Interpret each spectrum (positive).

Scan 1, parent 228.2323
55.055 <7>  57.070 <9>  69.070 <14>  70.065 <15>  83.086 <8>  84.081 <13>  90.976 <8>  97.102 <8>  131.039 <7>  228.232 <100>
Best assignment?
Ion C14H30NO+, likely [M+H]+ of C14H29NO; structure open. Estimated probability 0.83. Retention time: 7.9 min.
Peaks: 55.055 C4H7+ loss of C10H23NO | 57.070 C4H9+ loss of C10H21NO | 69.070 C5H9+ loss of C9H21NO | 70.065 C4H8N+ loss of C10H22O | 83.086 C6H11+ loss of C8H19NO | 84.081 C5H10N+ loss of C9H20O | 97.102 C7H13+ loss of C7H17NO | 228.232 precursor

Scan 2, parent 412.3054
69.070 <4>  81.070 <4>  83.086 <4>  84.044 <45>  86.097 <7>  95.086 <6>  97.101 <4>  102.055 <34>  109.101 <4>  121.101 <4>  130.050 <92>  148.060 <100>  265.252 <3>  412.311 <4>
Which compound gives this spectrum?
A weak lead: FA 18:1 amide of glutamic acid, C23H41NO5, [M+H]+. Estimated probability 0.52. Retention time: 7.2 min.
Peaks: 81.070 C6H9+ | 83.086 C6H11+ | 84.044 C4H6NO+ | 86.097 C5H12N+ | 95.086 C7H11+ | 102.055 C4H8NO2+ | 130.050 C5H8NO3+ | 148.060 C5H10NO4+

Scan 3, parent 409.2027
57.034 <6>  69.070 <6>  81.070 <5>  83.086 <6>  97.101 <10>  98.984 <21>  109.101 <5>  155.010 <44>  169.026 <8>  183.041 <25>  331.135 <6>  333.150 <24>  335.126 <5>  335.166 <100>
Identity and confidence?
Low-mass fragments fit 109.101 C8H13+, 97.101 C7H13+, 83.086 C6H11+, 81.070 C6H9+, 69.070 C5H9+, 57.034 C3H5O+. Retention time: 7.5 min.

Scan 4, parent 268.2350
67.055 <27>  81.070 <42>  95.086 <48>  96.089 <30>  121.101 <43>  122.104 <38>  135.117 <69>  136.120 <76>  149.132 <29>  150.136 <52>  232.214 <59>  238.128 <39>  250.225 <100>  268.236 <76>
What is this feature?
Composition C17H31O2+; not identified further. What was isolated is the M+1 isotope of that ion. Retention time: 8.3 min.

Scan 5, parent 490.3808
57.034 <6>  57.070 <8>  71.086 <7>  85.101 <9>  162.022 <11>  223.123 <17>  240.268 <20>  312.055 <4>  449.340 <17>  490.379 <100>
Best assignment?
Low-mass fragments fit 85.101 C6H13+, 71.086 C5H11+, 57.070 C4H9+, 57.034 C3H5O+. Retention time: 8.6 min.

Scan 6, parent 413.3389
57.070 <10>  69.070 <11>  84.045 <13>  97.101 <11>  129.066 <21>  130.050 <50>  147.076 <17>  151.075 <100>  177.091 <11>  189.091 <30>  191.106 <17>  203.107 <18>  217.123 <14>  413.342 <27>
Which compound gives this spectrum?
Ion formula probably C23H45N2O4+. This scan alone may not settle the call. Estimated probability 0.52. Retention time: 7.4 min.
Peaks: 57.070 C4H9+ | 69.070 C5H9+ | 84.045 C4H6NO+ | 97.101 C7H13+ | 129.066 C5H9N2O2+ | 130.050 C5H8NO3+ | 147.076 C5H11N2O3+ | 151.075 C9H11O2+ | 177.091 C11H13O2+ | 189.091 C12H13O2+ | 191.106 C12H15O2+ | 203.107 C13H15O2+ | 217.123 C14H17O2+ loss of C9H28N2O2

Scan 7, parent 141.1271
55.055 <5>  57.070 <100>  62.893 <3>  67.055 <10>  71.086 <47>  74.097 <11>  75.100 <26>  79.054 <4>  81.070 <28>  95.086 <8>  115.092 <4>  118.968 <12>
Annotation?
Composition C9H17O+; not identified further. Estimated probability 1.00. Retention time: 8.5 min.
Ranked candidates for C9H18O2 [M+H-H2O]+: Perlargonic acid, CCCCCCCCC(=O)O (0.30) | not listed (0.70)
Peaks: 55.055 C4H7+ loss of C5H10O | 57.070 C4H9+ loss of C5H8O | 67.055 C5H7+ loss of C4H10O | 71.086 C5H11+ loss of C4H6O | 79.054 C6H7+ loss of C3H10O | 81.070 C6H9+ loss of C3H8O | 95.086 C7H11+ loss of C2H6O

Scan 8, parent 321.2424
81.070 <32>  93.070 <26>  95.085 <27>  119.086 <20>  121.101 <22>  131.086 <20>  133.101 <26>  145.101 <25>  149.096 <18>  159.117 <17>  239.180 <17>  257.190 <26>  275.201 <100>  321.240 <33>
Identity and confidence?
A weak lead: FA 18:4;O ethyl ester, C20H32O3, [M+H]+. Estimated probability 0.58. Retention time: 8.4 min.
Peaks: 81.070 C6H9+ | 93.070 C7H9+ | 95.085 C7H11+ | 119.086 C9H11+ | 121.101 C9H13+ | 131.086 C10H11+ loss of C10H22O3 | 133.101 C10H13+ loss of C10H20O3 | 145.101 C11H13+ loss of C9H20O3 | 149.096 C10H13O+ loss of C10H20O2 | 159.117 C12H15+ loss of C8H18O3 | 239.180 C18H23+ loss of C2H10O3 | 257.190 C18H25O+ loss of C2H8O2 | 275.201 C18H27O2+ loss of C2H6O | 321.240 precursor

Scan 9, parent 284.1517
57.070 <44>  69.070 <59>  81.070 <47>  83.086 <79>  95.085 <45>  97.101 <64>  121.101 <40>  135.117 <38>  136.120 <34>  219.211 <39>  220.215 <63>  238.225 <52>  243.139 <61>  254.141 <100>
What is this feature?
Losses from the precursor: CH2O to 254.141. Low-mass fragments fit 135.117 C10H15+, 121.101 C9H13+, 97.101 C7H13+, 95.085 C7H11+, 83.086 C6H11+, 81.070 C6H9+, 69.070 C5H9+, 57.070 C4H9+. Ranked ion formulas (unconfirmed): C14H23ClN3O+ 0.16. Retention time: 7.7 min.

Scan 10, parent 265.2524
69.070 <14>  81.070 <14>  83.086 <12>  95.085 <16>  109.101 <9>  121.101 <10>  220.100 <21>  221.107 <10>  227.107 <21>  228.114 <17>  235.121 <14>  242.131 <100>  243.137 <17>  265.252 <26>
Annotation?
Composition C18H33O+; not identified further. Much of the strong signal is not assigned to this ion. Retention time: 7.6 min.

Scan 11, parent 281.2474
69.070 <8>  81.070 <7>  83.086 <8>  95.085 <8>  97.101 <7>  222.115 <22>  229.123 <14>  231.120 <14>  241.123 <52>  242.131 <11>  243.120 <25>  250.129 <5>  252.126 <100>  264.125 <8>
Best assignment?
Ion formula probably C18H33O2+. Much of the strong signal is not assigned to this ion. Retention time: 7.8 min.

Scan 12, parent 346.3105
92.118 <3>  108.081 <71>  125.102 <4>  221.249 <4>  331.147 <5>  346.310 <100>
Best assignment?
Ion C23H40NO+, likely [M+H]+ of C23H39NO; structure open. Likely class: Benzene and substituted derivatives. Estimated probability 0.77. Retention time: 8.9 min.
Ranked candidates for C23H39NO [M+H]+: N-(4-methylphenyl)hexadecanamide, CCCCCCCCCCCCCCCC(=O)Nc1ccc(C)cc1 (0.40) | N-(2-methylphenyl)hexadecanamide, CCCCCCCCCCCCCCCC(=O)Nc1ccccc1C (0.06) | N-(3-methylphenyl)hexadecanamide, CCCCCCCCCCCCCCCC(=O)Nc1cccc(C)c1 (0.04) | not listed (0.50)
Peaks: 108.081 C7H10N+ | 346.310 precursor

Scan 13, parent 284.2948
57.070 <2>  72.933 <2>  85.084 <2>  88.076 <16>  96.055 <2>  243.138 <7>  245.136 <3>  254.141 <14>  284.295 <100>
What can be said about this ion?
Composition C18H38NO+; not identified further. This scan alone may not settle the call. Retention time: 8.1 min.

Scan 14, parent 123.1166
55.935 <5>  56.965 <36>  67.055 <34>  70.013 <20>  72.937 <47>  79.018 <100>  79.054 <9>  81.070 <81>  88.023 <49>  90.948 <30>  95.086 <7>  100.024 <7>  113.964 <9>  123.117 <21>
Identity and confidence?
Composition C9H15+; not identified further. May be an in-source fragment. Much of the strong signal is not assigned to this ion. Retention time: 7.4 min.

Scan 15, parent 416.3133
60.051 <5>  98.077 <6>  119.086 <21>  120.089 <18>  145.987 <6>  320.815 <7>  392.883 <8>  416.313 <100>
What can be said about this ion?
Ion formula probably C24H43NNaO3+. Another ion of the same compound would help confirm this. Retention time: 7.9 min.

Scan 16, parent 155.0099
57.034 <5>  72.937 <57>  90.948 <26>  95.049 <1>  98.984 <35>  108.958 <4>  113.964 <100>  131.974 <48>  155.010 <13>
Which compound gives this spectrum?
Composition C3H8O5P+; not identified further. Much of the strong signal is not assigned to this ion. Retention time: 7.4 min.

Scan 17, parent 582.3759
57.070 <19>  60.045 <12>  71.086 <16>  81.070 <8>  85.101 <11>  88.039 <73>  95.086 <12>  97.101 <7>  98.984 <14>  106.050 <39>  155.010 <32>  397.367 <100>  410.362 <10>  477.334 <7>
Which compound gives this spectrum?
A weak lead: LPS 22:0, C28H56NO9P, [M+H]+. Estimated probability 0.63. Retention time: 8.3 min.
Peaks: 57.070 C4H9+ | 60.045 C2H6NO+ | 71.086 C5H11+ | 81.070 C6H9+ | 85.101 C6H13+ | 88.039 C3H6NO2+ | 95.086 C7H11+ | 97.101 C7H13+ | 98.984 H4O4P+ | 106.050 C3H8NO3+ | 155.010 C3H8O5P+ | 397.367 C25H49O3+ loss of C3H8NO6P | 410.362 C25H48NO3+ loss of C3H9O6P | 477.334 C25H50O6P+ loss of C3H7NO3

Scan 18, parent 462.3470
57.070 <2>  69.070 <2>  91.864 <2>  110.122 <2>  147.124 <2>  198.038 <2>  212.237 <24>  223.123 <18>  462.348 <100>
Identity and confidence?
Low-mass fragments fit 147.124 C5H15N4O+, 69.070 C5H9+, 57.070 C4H9+. Ranked ion formulas (unconfirmed): C30H44N3O+ 0.45. Retention time: 7.8 min.

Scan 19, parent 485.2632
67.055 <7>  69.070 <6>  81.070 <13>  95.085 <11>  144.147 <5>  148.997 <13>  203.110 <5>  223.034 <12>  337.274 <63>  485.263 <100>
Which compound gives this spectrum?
Tentatively CCCCCC=CCC=CCCCCCCCC(=O)OCC(O)COP(=O)(O)OCC or a related isomer (C23H43O7P, [M+Na]+). Likely class: Glycerophospholipids. Estimated probability 0.52. Retention time: 7.3 min.
Ranked candidates for C23H43O7P [M+Na]+: CCCCCC=CCC=CCCCCCCCC(=O)OCC(O)COP(=O)(O)OCC (0.36) | CCCCCC=CCC=CCCCCCCCC(=O)OCC(O)COP(=O)(OC)OC (in silico) (0.09) | not listed (0.55)
Peaks: 67.055 C5H7+ | 69.070 C5H9+ | 81.070 C6H9+ | 95.085 C7H11+ | 148.997 C2H7NaO4P+ | 223.034 C5H13NaO6P+ | 337.274 C21H37O3+ loss of C2H6NaO4P | 485.263 precursor

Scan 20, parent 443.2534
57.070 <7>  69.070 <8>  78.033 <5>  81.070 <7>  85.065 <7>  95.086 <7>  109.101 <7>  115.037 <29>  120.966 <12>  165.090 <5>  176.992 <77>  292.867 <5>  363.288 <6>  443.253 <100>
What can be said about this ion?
Ion formula probably C21H41NaO6P+. Estimated probability 0.83. Retention time: 7.2 min.
Ranked candidates for C21H41O6P [M+Na]+: CCCCCCCC=CCCCCCCCCC1OCC(COP(=O)(O)O)O1 (0.13) | CPA(18:0/0:0), CCCCCCCCCCCCCCCCCC(=O)OCC1COP(=O)(O)O1 (0.11) | CCCCCCCCC=CCCCCCCCC1OCC(COP(=O)(O)O)O1 (0.11) | not listed (0.65)
Peaks: 57.070 C4H9+ | 69.070 C5H9+ | 81.070 C6H9+ | 85.065 C5H9O+ | 95.086 C7H11+ | 109.101 C8H13+ | 115.037 C3H8NaO3+ | 165.090 C10H13O2+ | 176.992 C3H7NaO5P+ | 363.288 C21H40NaO3+ loss of HPO3 | 443.253 precursor

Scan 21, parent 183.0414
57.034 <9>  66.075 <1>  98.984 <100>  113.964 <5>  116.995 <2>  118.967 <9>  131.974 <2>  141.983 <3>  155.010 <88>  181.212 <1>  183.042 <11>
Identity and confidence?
Ion C5H12O5P+, likely [M+H]+ of C5H11O5P; structure open. Estimated probability 0.82. Retention time: 7.6 min.
Ranked candidates for C5H11O5P [M+H]+: ethyl oxiran-2-ylmethyl hydrogen phosphate, CCOP(=O)(O)OCC1CO1 (0.20) | CCOP1(=O)OCC(CO)O1 (in silico) (0.09) | CCOP1(=O)OCC(O)CO1 (in silico) (0.03) | not listed (0.68)
Peaks: 57.034 C3H5O+ loss of C2H7O4P | 98.984 H4O4P+ loss of C5H8O | 155.010 C3H8O5P+ loss of C2H4 | 183.042 precursor

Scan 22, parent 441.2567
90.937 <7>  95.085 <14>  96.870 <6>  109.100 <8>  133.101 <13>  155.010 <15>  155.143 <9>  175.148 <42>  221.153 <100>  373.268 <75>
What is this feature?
Low-mass fragments fit 155.143 C10H19O+, 133.101 C10H13+, 95.085 C7H11+. Ranked ion formulas (unconfirmed): C26H37N2O2S+ 0.37. Retention time: 8.8 min.

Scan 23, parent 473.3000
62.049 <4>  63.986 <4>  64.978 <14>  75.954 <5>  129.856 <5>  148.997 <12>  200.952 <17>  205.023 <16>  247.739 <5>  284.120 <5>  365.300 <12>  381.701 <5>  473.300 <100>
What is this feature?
Ion formula probably C23H47NaO6P+. Another ion of the same compound would help confirm this. Retention time: 8.8 min.

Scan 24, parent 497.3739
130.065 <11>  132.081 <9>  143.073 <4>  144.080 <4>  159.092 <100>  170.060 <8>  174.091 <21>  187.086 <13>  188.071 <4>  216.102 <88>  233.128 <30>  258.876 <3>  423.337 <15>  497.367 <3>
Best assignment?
Tentatively CCCCCCCCC=CCCCCCCCC(=O)NC(Cc1c[nH]c2ccccc12)C(=O)OCC or a related isomer (C31H48N2O3, [M+H]+). Likely class: Carboxylic acids and derivatives. Estimated probability 0.53. Retention time: 8.8 min.
Ranked candidates for C31H48N2O3 [M+H]+: CCCCCCCCC=CCCCCCCCC(=O)NC(Cc1c[nH]c2ccccc12)C(=O)OCC (0.42) | not listed (0.58)
Peaks: 130.065 C9H8N+ | 132.081 C9H10N+ | 144.080 C10H10N+ | 159.092 C10H11N2+ | 170.060 C11H8NO+ | 174.091 C11H12NO+ | 187.086 C11H11N2O+ | 188.071 C11H10NO2+ | 216.102 C13H14NO2+ | 233.128 C13H17N2O2+ | 423.337 C28H43N2O+ loss of C3H6O2

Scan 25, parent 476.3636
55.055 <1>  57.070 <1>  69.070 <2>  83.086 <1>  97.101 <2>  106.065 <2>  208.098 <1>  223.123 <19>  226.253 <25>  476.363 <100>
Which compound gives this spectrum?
Ranked ion formulas (unconfirmed): C31H46N3O+ 0.82. Top candidate: [M+H]+ of C31H45N3O. Assuming C31H46N3O+: peaks explained: 226.253 C15H32N+, 223.123 C15H15N2+, 106.065 C7H8N+, 97.101 C7H13+, 69.070 C5H9+, 57.070 C4H9+. Retention time: 8.2 min.

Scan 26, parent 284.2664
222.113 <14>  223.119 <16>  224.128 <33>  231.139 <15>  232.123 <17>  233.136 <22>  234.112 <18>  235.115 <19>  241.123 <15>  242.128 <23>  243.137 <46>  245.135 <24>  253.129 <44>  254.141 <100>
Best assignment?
No confident match or formula. Retention time: 7.7 min.

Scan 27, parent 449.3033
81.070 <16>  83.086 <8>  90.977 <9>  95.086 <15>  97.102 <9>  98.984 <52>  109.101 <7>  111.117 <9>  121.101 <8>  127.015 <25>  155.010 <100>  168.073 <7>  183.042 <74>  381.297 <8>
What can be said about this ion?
A weak lead: LPA O-20:2, C23H45O6P, [M+H]+. This scan alone may not settle the call. Estimated probability 0.54. Retention time: 8.5 min.
Peaks: 81.070 C6H9+ | 83.086 C6H11+ | 95.086 C7H11+ | 97.102 C7H13+ | 98.984 H4O4P+ | 109.101 C8H13+ | 111.117 C8H15+ | 121.101 C9H13+ | 127.015 C2H8O4P+ | 155.010 C3H8O5P+ | 183.042 C5H12O5P+

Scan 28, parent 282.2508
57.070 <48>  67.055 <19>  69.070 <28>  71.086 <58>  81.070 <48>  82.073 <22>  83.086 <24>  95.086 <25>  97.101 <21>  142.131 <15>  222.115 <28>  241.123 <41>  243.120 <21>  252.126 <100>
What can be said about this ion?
Ion formula probably C18H33O2+. What was isolated is the M+1 isotope of that ion. Estimated probability 0.64. Retention time: 8.5 min.

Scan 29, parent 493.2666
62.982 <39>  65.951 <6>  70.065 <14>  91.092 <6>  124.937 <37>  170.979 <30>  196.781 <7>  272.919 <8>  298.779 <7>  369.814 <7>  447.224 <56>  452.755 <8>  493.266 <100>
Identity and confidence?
Losses from the precursor: C2H6O to 447.224. Low-mass fragments fit 70.065 C4H8N+. Retention time: 8.3 min.

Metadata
Source given for the study: environmental samples
Mass spectrometer: Q Exactive
Study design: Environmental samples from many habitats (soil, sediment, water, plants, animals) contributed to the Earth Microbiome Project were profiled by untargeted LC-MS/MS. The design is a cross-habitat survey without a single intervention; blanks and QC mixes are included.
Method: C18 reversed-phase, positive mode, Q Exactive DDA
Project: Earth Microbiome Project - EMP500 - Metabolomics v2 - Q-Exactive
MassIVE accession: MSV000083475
